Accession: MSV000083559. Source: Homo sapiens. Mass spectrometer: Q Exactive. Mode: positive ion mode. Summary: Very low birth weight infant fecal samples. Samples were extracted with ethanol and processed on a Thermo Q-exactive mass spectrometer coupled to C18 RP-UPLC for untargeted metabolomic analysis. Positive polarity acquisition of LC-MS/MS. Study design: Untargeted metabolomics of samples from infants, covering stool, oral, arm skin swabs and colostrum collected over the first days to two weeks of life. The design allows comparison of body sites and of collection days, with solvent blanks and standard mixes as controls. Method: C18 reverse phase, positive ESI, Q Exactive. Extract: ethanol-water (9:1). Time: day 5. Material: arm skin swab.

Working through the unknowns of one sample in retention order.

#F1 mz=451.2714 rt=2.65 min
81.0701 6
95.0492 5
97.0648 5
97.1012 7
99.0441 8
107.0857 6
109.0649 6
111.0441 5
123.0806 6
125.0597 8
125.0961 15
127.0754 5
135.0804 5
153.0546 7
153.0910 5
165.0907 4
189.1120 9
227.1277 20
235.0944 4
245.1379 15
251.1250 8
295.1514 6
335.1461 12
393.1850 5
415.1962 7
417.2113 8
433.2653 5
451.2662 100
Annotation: Best ion formula, uncertain: C25H39O7+. This scan alone may not settle the call. (p = 0.64).
Peaks: 451.2662: precursor | 245.1379: C12H21O5+ | 227.1277: C12H19O4+ | 189.1120: C9H17O4+ | 165.0907: C10H13O2+ | 153.0910: C9H13O2+ | 153.0546: C8H9O3+ | 135.0804: C9H11O+ | 127.0754: C7H11O2+ | 125.0597: C7H9O2+ | 111.0441: C6H7O2+ | 109.0649: C7H9O+ | 107.0857: C8H11+ | 99.0441: C5H7O2+ | 97.1012: C7H13+ | 97.0648: C6H9O+ | 95.0492: C6H7O+ | 81.0701: C6H9+

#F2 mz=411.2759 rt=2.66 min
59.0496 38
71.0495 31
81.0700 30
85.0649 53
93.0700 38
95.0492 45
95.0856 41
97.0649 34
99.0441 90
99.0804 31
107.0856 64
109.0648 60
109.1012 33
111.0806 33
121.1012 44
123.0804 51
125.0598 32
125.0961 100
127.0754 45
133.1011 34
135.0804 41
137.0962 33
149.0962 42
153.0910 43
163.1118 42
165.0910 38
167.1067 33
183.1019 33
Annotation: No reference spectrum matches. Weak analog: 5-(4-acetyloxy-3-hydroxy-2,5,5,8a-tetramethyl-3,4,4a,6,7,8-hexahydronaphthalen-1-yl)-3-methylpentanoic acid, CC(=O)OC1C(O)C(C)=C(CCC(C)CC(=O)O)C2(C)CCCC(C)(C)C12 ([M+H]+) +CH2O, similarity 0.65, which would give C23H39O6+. Candidate ion formulas, none certain: C23H39O6+, score 0.37. Low-mass fragments fit 133.1011 C10H13+, 109.1012 C8H13+, 107.0856 C8H11+, 95.0856 C7H11+, 93.0700 C7H9+, 81.0700 C6H9+, 59.0496 C3H7O+.

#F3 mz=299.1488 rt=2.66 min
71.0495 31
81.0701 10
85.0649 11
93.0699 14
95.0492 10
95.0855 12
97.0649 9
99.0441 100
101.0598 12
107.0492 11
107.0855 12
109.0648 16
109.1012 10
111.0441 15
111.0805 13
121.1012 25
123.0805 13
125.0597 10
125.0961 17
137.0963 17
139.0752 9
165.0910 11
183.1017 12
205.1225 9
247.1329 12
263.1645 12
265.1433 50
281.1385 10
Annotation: Likely formula C15H22O6 ([M+H]+, ion C15H23O6+). (p = 0.72).
Peaks: 281.1385: C15H21O5+ | 205.1225: C13H17O2+ | 183.1017: C10H15O3+ | 165.0910: C10H13O2+ | 139.0752: C8H11O2+ | 137.0963: C9H13O+ | 125.0597: C7H9O2+ | 111.0805: C7H11O+ | 111.0441: C6H7O2+ | 109.1012: C8H13+ | 109.0648: C7H9O+ | 107.0855: C8H11+ | 107.0492: C7H7O+ | 101.0598: C5H9O2+ | 99.0441: C5H7O2+ | 97.0649: C6H9O+ | 95.0855: C7H11+ | 95.0492: C6H7O+ | 93.0699: C7H9+ | 85.0649: C5H9O+ | 81.0701: C6H9+ | 71.0495: C4H7O+

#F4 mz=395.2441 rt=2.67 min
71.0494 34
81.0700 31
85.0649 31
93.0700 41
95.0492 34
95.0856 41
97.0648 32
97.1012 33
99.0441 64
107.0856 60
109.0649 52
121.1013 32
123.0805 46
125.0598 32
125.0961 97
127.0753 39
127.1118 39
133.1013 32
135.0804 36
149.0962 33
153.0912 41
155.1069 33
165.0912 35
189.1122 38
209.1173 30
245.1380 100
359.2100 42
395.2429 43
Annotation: Likely formula C22H34O6 ([M+H]+, ion C22H35O6+). This scan alone may not settle the call. (p = 0.71).
Peaks: 395.2429: precursor | 245.1380: C12H21O5+ | 209.1173: C12H17O3+ | 189.1122: C9H17O4+ | 165.0912: C10H13O2+ | 155.1069: C9H15O2+ | 153.0912: C9H13O2+ | 149.0962: C10H13O+ | 135.0804: C9H11O+ | 133.1013: C10H13+ | 127.1118: C8H15O+ | 127.0753: C7H11O2+ | 125.0598: C7H9O2+ | 109.0649: C7H9O+ | 107.0856: C8H11+ | 99.0441: C5H7O2+ | 97.1012: C7H13+ | 97.0648: C6H9O+ | 95.0856: C7H11+ | 95.0492: C6H7O+ | 93.0700: C7H9+ | 85.0649: C5H9O+ | 81.0700: C6H9+ | 71.0494: C4H7O+

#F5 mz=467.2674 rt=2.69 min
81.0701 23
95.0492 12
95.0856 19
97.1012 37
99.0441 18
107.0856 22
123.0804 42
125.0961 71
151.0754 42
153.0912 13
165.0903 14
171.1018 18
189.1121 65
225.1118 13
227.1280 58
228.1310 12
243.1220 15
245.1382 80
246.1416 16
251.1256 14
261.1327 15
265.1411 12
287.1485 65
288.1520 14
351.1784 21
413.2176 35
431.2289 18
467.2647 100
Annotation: Best ion formula, uncertain: C21H40NO10+. What was isolated is the M+1 isotope of that ion. (p = 0.63)

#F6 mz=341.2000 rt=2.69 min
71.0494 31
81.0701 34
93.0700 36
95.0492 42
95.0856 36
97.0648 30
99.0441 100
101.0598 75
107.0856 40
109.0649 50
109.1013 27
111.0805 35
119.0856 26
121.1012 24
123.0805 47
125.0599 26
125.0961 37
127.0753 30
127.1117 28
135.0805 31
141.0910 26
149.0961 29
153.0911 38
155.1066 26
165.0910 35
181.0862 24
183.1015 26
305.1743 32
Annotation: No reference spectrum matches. Formula: undetermined. Low-mass fragments fit 119.0856 C9H11+, 109.1013 C8H13+, 107.0856 C8H11+, 95.0856 C7H11+, 93.0700 C7H9+, 81.0701 C6H9+.

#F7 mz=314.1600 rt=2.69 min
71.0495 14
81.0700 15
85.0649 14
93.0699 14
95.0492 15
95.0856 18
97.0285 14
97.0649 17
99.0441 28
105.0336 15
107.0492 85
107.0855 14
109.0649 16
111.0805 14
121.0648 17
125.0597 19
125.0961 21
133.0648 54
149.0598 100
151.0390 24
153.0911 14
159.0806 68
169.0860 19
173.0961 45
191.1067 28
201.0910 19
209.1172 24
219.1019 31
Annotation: Likely formula C15H20O6 ([M+NH4]+, ion C15H24NO6+). (p = 0.79).
Peaks: 219.1019: C13H15O3+ | 209.1172: C12H17O3+ | 201.0910: C13H13O2+ | 191.1067: C12H15O2+ | 173.0961: C12H13O+ | 169.0860: C9H13O3+ | 159.0806: C11H11O+ | 153.0911: C9H13O2+ | 151.0390: C8H7O3+ | 149.0598: C9H9O2+ | 133.0648: C9H9O+ | 125.0597: C7H9O2+ | 121.0648: C8H9O+ | 111.0805: C7H11O+ | 109.0649: C7H9O+ | 107.0855: C8H11+ | 107.0492: C7H7O+ | 105.0336: C7H5O+ | 99.0441: C5H7O2+ | 97.0649: C6H9O+ | 97.0285: C5H5O2+ | 95.0856: C7H11+ | 95.0492: C6H7O+ | 93.0699: C7H9+ | 85.0649: C5H9O+ | 81.0700: C6H9+ | 71.0495: C4H7O+

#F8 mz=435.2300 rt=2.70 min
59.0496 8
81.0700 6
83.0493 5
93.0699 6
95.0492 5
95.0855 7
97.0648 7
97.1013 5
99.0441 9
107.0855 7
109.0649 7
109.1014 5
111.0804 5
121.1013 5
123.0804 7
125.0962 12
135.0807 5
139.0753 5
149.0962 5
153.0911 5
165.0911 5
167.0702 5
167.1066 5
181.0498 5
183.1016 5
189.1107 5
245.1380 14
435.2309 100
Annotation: Best ion formula, uncertain: C26H36KO3+. This ion alone may not settle the call. (p = 0.82).
Peaks: 435.2309: precursor | 183.1016: C10H15O3+ | 167.1066: C10H15O2+ | 167.0702: C9H11O3+ | 165.0911: C10H13O2+ | 153.0911: C9H13O2+ | 149.0962: C10H13O+ | 139.0753: C8H11O2+ | 135.0807: C9H11O+ | 111.0804: C7H11O+ | 109.1014: C8H13+ | 109.0649: C7H9O+ | 107.0855: C8H11+ | 99.0441: C5H7O2+ | 97.1013: C7H13+ | 97.0648: C6H9O+ | 95.0855: C7H11+ | 95.0492: C6H7O+ | 93.0699: C7H9+ | 83.0493: C5H7O+ | 81.0700: C6H9+ | 59.0496: C3H7O+
